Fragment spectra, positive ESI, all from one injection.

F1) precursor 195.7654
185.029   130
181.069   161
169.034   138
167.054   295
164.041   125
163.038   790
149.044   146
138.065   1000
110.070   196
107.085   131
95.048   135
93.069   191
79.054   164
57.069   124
Unknown. Eluted at 12.5 min.

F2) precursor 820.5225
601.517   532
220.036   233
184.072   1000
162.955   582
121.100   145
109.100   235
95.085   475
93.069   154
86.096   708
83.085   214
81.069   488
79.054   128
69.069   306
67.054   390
By mass alone: 95.085 C7H11+, 86.096 C5H12N+, 81.069 C6H9+. Eluted at 12.5 min.

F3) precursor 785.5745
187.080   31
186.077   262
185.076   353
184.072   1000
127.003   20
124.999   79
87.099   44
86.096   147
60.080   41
Ion formula probably C41H83N2NaO8P+. Another ion of the same compound would help confirm this. Estimated probability 0.68. Eluted at 12.5 min.

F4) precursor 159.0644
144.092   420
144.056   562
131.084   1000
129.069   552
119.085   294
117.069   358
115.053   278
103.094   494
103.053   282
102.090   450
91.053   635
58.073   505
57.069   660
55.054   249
Main product ions: 57.069 C4H9+, 55.054 C4H7+. Ion formula probably C7H11O4+. Some main peaks are unassigned, so the spectrum may be mixed. Eluted at 12.6 min.

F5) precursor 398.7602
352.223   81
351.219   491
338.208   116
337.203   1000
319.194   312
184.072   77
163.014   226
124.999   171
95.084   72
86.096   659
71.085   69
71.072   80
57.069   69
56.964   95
By mass alone: 95.084 C7H11+, 86.096 C5H12N+, 57.069 C4H9+. Eluted at 12.6 min.

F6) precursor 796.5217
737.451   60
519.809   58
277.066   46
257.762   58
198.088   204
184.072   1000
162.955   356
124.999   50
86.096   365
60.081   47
A weak lead: PC 34:2, C42H80NO8P, [M+K]+. Another ion of the same compound would help confirm this. Estimated probability 0.53. Eluted at 12.6 min.

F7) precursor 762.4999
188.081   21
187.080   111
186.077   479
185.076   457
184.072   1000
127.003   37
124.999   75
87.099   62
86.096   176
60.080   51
Fragments: 86.096 C5H12N+, 60.080 C3H10N+. Ion formula probably C41H74NNaO8P+. Estimated probability 0.78. Eluted at 12.6 min.

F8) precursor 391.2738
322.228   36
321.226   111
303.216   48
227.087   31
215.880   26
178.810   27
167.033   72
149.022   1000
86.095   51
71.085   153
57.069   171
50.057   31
By mass alone: 86.095 C5H12N+, 71.085 C5H11+, 57.069 C4H9+. Eluted at 12.6 min.

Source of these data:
Acquired on: Orbitrap Fusion Lumos
Run type: blank
Method: C18 HSS T3, positive mode
Data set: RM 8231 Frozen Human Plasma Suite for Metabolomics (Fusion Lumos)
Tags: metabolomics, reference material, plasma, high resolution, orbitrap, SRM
